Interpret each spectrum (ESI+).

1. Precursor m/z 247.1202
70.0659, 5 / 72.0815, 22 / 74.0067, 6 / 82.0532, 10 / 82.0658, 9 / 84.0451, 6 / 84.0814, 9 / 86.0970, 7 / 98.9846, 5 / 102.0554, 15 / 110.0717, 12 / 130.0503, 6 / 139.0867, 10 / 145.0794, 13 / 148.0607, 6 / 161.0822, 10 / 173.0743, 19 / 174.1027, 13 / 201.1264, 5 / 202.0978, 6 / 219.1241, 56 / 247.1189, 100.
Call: By mass alone: 174.1027 C10H12N3+, 161.0822 C8H9N4+, 139.0867 C7H11N2O+, 110.0717 C5H8N3+, 102.0554 C4H8NO2+, 86.0970 C5H12N+, 84.0814 C5H10N+. Eluted at 2.8 min.

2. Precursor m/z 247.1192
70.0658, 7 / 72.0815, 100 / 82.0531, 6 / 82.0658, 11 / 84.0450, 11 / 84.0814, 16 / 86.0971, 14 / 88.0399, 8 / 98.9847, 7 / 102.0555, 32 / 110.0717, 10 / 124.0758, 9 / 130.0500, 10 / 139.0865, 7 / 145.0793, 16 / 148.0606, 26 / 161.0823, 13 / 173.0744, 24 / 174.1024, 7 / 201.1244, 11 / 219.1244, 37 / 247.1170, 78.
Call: Precursor loses CO to 219.1244. By mass alone: 174.1024 C10H12N3+, 161.0823 C8H9N4+, 139.0865 C7H11N2O+, 124.0758 C7H10NO+, 110.0717 C5H8N3+, 88.0399 C3H6NO2+, 84.0450 C4H6NO+. Eluted at 2.8 min.

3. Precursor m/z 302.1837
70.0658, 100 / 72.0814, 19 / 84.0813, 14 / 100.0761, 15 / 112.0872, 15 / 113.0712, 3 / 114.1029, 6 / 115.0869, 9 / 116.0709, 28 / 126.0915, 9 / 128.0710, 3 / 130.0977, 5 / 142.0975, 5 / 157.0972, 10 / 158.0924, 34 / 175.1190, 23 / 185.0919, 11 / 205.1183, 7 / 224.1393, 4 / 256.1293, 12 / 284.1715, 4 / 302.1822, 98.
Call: By mass alone: 158.0924 C6H12N3O2+, 157.0972 C7H13N2O2+, 126.0915 C7H12NO+, 116.0709 C5H10NO2+, 115.0869 C5H11N2O+, 114.1029 C5H12N3+, 112.0872 C5H10N3+, 100.0761 C5H10NO+, 84.0813 C5H10N+. Eluted at 2.8 min.

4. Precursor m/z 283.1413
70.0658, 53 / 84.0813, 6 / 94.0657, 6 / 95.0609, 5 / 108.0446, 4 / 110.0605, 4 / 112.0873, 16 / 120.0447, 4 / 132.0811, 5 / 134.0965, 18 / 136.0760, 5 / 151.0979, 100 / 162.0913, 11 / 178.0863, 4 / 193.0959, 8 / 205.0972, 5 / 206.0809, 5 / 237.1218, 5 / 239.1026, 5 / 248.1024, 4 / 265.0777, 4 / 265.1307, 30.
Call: Precursor loses H2O to 265.1307. By mass alone: 162.0913 C10H12NO+, 151.0979 C7H11N4+, 136.0760 C8H10NO+, 134.0965 C9H12N+, 112.0873 C5H10N3+, 94.0657 C6H8N+, 84.0813 C5H10N+. Eluted at 2.8 min.

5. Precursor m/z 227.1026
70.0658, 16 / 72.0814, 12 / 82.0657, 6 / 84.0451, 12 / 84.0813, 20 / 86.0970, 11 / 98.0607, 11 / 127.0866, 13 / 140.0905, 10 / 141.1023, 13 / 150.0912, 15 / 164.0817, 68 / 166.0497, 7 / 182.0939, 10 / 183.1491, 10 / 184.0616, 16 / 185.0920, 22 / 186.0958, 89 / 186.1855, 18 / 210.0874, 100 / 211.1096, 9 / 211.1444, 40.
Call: The ion is C10H15N2O4+. A better scan would help confirm this. Some main peaks are unassigned, so the spectrum may be mixed. Eluted at 2.9 min.

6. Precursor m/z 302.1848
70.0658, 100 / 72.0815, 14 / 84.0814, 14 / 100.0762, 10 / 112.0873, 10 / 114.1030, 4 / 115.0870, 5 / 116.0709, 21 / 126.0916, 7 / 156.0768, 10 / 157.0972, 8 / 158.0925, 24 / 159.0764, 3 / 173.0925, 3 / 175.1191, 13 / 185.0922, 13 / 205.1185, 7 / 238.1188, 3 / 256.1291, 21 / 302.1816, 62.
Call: By mass alone: 158.0925 C6H12N3O2+, 157.0972 C7H13N2O2+, 156.0768 C6H10N3O2+, 126.0916 C7H12NO+, 116.0709 C5H10NO2+, 112.0873 C5H10N3+, 100.0762 C5H10NO+, 84.0814 C5H10N+. Eluted at 2.9 min.

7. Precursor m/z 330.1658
70.0658, 100 <C4H8N+> / 71.0691, 27 / 72.0815, 18 <C4H10N+> / 84.0450, 16 <C4H6NO+> / 84.0814, 94 <C5H10N+> / 86.0970, 53 <C5H12N+> / 112.0763, 23 <C6H10NO+> / 113.0794, 13 / 116.0712, 14 <C5H10NO2+> / 122.0715, 14 <C6H8N3+> / 129.1027, 36 <C6H13N2O+> / 140.0708, 13 <C7H10NO2+> / 157.1335, 14 <C8H17N2O+> / 183.1127, 66 <C9H15N2O2+> / 184.1164, 96 / 185.1289, 14 <C9H17N2O2+> / 209.1289, 13 <C11H17N2O2+> / 231.0984, 25 <C9H15N2O5+ (loss of C5H9NO)> / 232.1007, 41 / 260.1324, 15 / 269.1499, 14 <C13H21N2O4+ (loss of CH3NO2)> / 287.1602, 37 <C13H23N2O5+ (loss of HNCO)>.
Call: Tentative composition C14H24N3O6+. Another ion of the same compound would help confirm this. Eluted at 3.0 min.

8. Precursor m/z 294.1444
70.0659, 5 <C4H8N+> / 84.0450, 22 <C4H6NO+> / 84.0813, 12 <C5H10N+> / 85.0483, 8 / 101.0713, 4 / 112.0763, 10 <C6H10NO+> / 120.0811, 89 <C8H10N+> / 121.0845, 100 / 130.0501, 48 <C5H8NO3+> / 131.0539, 24 / 136.0396, 4 <C7H6NO2+> / 138.0546, 4 <C7H8NO2+> / 139.0586, 4 / 140.0708, 5 <C7H10NO2+> / 147.0765, 59 <C5H11N2O3+> / 148.0805, 27 / 164.0820, 12 <C8H10N3O+> / 165.1023, 4 <C9H13N2O+> / 166.0693, 4 / 166.1072, 4 / 252.1703, 4 / 278.1219, 13.
Call: Tentatively Phe-Gln, NC(=O)CCC(NC(=O)C(N)Cc1ccccc1)C(=O)O or a related isomer (C14H19N3O4, [M+H]+). Eluted at 3.0 min.

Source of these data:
Species: Streptomyces cattleya
Instrument: Q Exactive
Medium: R5A
Genotype: wild type
Extract: methanol
Data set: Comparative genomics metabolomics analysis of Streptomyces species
